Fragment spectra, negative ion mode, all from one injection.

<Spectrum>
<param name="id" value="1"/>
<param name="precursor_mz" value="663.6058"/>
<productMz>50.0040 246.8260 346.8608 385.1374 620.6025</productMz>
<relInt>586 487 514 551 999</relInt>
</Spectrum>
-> Likely inorganic or metal-containing ion. Elutes at 484 s. Energy setting: 40.

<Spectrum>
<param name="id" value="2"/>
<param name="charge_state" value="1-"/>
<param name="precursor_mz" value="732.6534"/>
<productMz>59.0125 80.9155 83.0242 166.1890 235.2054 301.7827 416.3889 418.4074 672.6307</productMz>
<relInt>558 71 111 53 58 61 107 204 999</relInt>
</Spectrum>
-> Ion formula probably C46H86NO5-. Elutes at 486 s. Energy setting: 40.
Peaks:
  m/z 416.3889 C28H50NO-
  m/z 672.6307 C44H82NO3- (loss of C2H4O2)

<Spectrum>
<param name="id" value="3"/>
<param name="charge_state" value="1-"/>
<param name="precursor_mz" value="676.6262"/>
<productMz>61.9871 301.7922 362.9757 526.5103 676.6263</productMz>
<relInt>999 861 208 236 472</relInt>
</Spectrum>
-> Likely inorganic or metal-containing ion. Elutes at 487 s. Energy setting: 40.

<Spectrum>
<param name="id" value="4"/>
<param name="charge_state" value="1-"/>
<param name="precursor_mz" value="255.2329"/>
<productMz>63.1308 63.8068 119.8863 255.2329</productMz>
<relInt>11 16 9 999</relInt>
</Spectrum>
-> Ion formula probably C16H31O2-. A better scan would help confirm this. Elutes at 486 s. Energy setting: 40.

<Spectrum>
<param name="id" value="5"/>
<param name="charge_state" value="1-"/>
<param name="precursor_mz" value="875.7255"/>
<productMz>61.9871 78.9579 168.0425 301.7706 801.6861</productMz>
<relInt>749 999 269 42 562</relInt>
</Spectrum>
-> Ion formula probably C49H100N2O8P-. Elutes at 483 s. Energy setting: 40.

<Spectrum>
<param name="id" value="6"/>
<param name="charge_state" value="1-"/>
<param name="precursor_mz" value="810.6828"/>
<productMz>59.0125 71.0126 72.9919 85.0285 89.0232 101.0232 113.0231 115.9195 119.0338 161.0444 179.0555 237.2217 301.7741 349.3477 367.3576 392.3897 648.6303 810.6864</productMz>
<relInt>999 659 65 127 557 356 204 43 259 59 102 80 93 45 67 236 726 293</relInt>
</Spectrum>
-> Ion formula probably C48H92NO8-. Elutes at 481 s. Energy setting: 40.

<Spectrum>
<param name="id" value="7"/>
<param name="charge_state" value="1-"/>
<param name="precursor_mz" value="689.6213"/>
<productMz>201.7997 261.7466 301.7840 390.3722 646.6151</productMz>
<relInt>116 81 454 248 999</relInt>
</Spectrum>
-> Likely inorganic or metal-containing ion. Elutes at 482 s. Energy setting: 40.

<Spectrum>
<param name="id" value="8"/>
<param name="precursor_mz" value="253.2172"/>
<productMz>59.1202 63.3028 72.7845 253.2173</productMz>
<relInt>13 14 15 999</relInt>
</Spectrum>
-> Ion formula probably C16H29O2-. A better scan would help confirm this. Elutes at 483 s. Energy setting: 40.

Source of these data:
Organism or sample type: Homo sapiens
MS platform: Thermo Q Exactive HF hybrid Orbitrap
Sample metadata: treatment: mock infection (DMEM only); strain: A549; time: 4 days; material: A549 cells
Title: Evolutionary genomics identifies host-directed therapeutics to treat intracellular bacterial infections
